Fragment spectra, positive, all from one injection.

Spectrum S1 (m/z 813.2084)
- 507.1129 (6) (C23H23O13+)
- 303.0499 (100) (C15H11O7+)
Result: Tentative composition C35H41O22+. Class: Flavonoids. (p = 0.85).

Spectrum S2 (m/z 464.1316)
- 464.1315 (44) (C23H23NNaO8+ (precursor))
- 392.1096 (29)
- 248.0916 (26) (C13H14NO4+)
- 228.0637 (5) (C11H11NNaO3+)
- 206.0812 (100) (C11H12NO3+)
Result: Tentative composition C23H23NNaO8+. (p = 0.72).
Structure candidates for C23H23NO8 [M+Na]+, most likely first: COc1ccc2c(c1OC)C(=O)OC2C1c2c(c(C=O)c3c(c2OC)OCO3)CCN1C: 9%; COc1ccc2c(c1OC)C(=O)OC2C1c2c(cc3c(c2OC)OCO3)CCN1C(C)=O: 4%; none of these: 87%

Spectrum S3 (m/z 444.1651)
- 444.1655 (16) (C23H26NO8+ (precursor))
- 384.1441 (10) (C21H22NO6+ (C2H4O2 lost))
- 206.0813 (100) (C11H12NO3+)
Result: C23H26NO8+; most likely C23H25NO8 as [M+H]+. No structure assigned. Class: Isoquinolines and derivatives. (p = 0.79).
Structure candidates, most likely first: 3-O-acetyl-4'-O-demethylpapaveroxine, COc1ccc(C(OC(C)=O)C2c3c(cc4c(c3O)OCO4)CCN2C)c(C=O)c1OC as [M+H]+: 40%; COc1ccc(C(OC(C)=O)C2NCCc3cc4c(c(OC)c32)OCO4)c(C=O)c1OC as [M+H]+ (in silico): 7%; 1,8-Dihydroxy-13-O-acetyl-N-methylcanadine, COc1ccc2c(c1OC)C(O)[N+]1(C)CCc3cc4c(c(O)c3C1C2OC(C)=O)OCO4 as [M]+: 5%; none of these: 48%

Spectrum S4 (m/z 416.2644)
- 373.9006 (6)
- 356.3241 (6)
- 271.8932 (6)
- 209.1538 (52) (C13H21O2+)
- 206.0811 (7) (C11H12NO3+)
- 191.1431 (88) (C13H19O+)
- 182.9816 (7)
- 173.1328 (9) (C13H17+)
- 149.1328 (11) (C11H17+)
- 137.0963 (30) (C9H13O+)
- 133.1015 (100) (C10H13+)
- 107.0857 (7) (C8H11+)
Result: C21H38NO7+; most likely C21H34O7 as [M+NH4]+. No structure assigned. (p = 0.73).

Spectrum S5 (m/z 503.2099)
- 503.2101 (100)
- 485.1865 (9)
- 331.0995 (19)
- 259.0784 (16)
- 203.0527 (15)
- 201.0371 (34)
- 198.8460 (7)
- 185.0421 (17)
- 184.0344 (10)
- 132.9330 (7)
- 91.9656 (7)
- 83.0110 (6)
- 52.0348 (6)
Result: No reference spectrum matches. Formula: undetermined.

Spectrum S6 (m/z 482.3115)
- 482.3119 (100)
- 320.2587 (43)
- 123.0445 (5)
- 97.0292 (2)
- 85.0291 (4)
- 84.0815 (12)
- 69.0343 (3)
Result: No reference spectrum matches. Tentative formulas, best first: C26H44NO7+ (45% of fragment height). Precursor loses C6H10O5 to 320.2587. Fragments with one fitting formula: 123.0445 C7H7O2+.

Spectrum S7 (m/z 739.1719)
- 535.1091 (5) (C24H23O14+)
- 491.1190 (9) (C23H23O12+)
- 287.0553 (100) (C15H11O6+)
Result: Tentative composition C32H35O20+. (p = 0.70).

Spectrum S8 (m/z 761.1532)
- 761.1570 (14) (C32H34NaO20+ (precursor))
- 513.1013 (41) (C23H22NaO12+)
- 495.0903 (5) (C23H20NaO11+)
- 309.0374 (100) (C15H10NaO6+)
- 309.0011 (5)
- 308.0300 (35) (C15H9NaO6+•)
- 307.0209 (14)
- 227.0535 (10) (C8H12NaO6+)
Result: Tentative composition C32H34NaO20+. (p = 0.56).

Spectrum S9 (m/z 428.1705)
- 428.1707 (100) (C23H26NO7+ (precursor))
- 368.1492 (25) (C21H22NO5+ (C2H4O2 lost))
- 365.1007 (4)
- 353.1256 (25) (C20H19NO5+•)
- 352.1194 (20) (C20H18NO5+ (C3H8O2 lost))
- 338.1022 (5) (C19H16NO5+ (C4H10O2 lost))
- 337.1306 (3)
- 336.1231 (6) (C20H18NO4+ (C3H8O3 lost))
- 206.0814 (16) (C11H12NO3+)
- 58.0660 (73) (C3H8N+)
Result: C23H26NO7+; most likely C23H26NO7 as [M]+. No structure assigned. Class: Protoberberine alkaloids and derivatives. (p = 0.79).
Structure candidates, most likely first: 1-hydroxy-13-O-acetyl-N-methylcanadine, COc1ccc2c(c1OC)C[N+]1(C)CCc3cc4c(c(O)c3C1C2OC(C)=O)OCO4 as [M]+: 50%; Narceine, COc1ccc(C(=O)Cc2c(CCN(C)C)cc3c(c2OC)OCO3)c(C(=O)O)c1OC as [M+H-H2O]+: 10%; COc1ccc2c(c1OC)C(=O)OC2C1c2c(cc3c(c2OC)OCO3)CC[N+]1(C)C as [M]+: 3%; none of these: 37%

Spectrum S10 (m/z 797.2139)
- 491.1185 (6) (C23H23O12+)
- 287.0550 (100) (C15H11O6+)
Result: Tentative composition C35H41O21+. Class: Flavonoids. (p = 0.76).

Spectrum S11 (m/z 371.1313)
- 371.1314 (100) (C15H24NaO9+ (precursor))
- 327.1414 (12) (C14H24NaO7+ (CO2 lost))
- 285.1307 (2) (C12H22NaO6+ (C3H2O3 lost))
- 220.0086 (1)
- 159.1559 (1)
- 128.9125 (1)
- 98.9595 (1)
- 94.1196 (1)
Result: Tentative composition C15H24NaO9+. (p = 0.72).

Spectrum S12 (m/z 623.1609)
- 491.1191 (20) (C23H23O12+ (C5H8O4 lost))
- 287.0551 (100) (C15H11O6+)
Result: Ion formula C28H31O16+; adduct and structure open. Class: Flavonoids. (p = 0.99).
Structure candidates, most likely first: CC(=O)OCC1OC(Oc2cc3c(O)cc(O)cc3[o+]c2-c2ccc(O)c(O)c2)C(OC2OCC(O)C(O)C2O)C(O)C1O as [M]+: 30%; CC(=O)OCC1OC(Oc2cc(O)c3c(=O)cc(-c4ccc(O)c(O)c4)oc3c2)C(OC2OCC(O)(CO)C2O)C(O)C1O as [M+H]+: 7%; none of these: 63%

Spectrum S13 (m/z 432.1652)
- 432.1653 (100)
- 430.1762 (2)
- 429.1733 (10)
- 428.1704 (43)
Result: Ion formula C22H26NO8+; adduct and structure open. A better scan would help confirm this.

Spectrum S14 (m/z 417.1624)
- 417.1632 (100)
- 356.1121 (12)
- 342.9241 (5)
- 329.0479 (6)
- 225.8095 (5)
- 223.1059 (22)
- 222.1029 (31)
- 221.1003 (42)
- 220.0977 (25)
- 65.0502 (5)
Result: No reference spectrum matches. Tentative formulas, best first: C17H29N4O4S2+ (74% of fragment height).

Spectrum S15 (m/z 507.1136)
- 507.1136 (13) (C23H23O13+ (precursor))
- 303.0498 (100) (C15H11O7+)
Result: C23H23O13+; most likely C23H22O13 as [M+H]+. No structure assigned. Class: Flavonoids. (p = 0.72).
Structure candidates, most likely first: Quercetin-3-O-glucosyl-6''-acetate, CC(=O)OCC1OC(Oc2c(-c3ccc(O)c(O)c3)oc3cc(O)cc(O)c3c2=O)C(O)C(O)C1O as [M+H]+: 27%; CC(=O)C(O)C1OC(Oc2c(-c3ccc(O)c(O)c3)oc3cc(O)cc(O)c3c2=O)C(O)C(O)C1O as [M+H]+: 5%; Delphinidin 3-(acetylglucoside), CC(=O)OCC1OC(Oc2cc3c(O)cc(O)cc3[o+]c2-c2cc(O)c(O)c(O)c2)C(O)C(O)C1O as [M]+: 4%; none of these: 64%

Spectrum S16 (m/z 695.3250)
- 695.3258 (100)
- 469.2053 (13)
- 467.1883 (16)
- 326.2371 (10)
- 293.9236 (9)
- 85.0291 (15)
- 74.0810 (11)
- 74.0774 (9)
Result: Tentative composition C33H52NaO14+.

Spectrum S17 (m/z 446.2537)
- 415.2115 (17) (C24H31O6+ (CH5N lost))
- 135.0806 (29) (C9H11O+)
- 119.0859 (100) (C9H11+)
- 107.0859 (10) (C8H11+)
- 69.0343 (5) (C4H5O+)
Result: C25H36NO6+; most likely C25H32O6 as [M+NH4]+. No structure assigned. (p = 0.90).
Structure candidates for C25H32O6 [M+NH4]+, most likely first: Cc1ccc(C2OC(C(O)CO)C3OC(c4ccc(C)c(C)c4)OC(C)C3O2)cc1C: 13%; Cc1ccc(C2OC3COC(c4ccc(C(C)C)cc4)OC3C(C(O)CO)O2)cc1C: 9%; Cc1ccc(C2OCC3OC(c4ccc(C(C)C)cc4)OC(C(O)CO)C3O2)cc1C: 5%; none of these: 73%

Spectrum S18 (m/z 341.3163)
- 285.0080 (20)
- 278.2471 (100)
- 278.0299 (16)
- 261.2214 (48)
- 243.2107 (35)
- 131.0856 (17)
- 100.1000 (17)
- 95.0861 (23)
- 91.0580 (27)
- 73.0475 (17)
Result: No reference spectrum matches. Formula: undetermined. Fragments with one fitting formula: 131.0856 C10H11+, 95.0861 C7H11+.

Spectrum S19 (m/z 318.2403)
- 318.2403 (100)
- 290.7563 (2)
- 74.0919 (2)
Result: Ion formula C18H33NNaO2+; adduct and structure open. This ion alone may not settle the call.
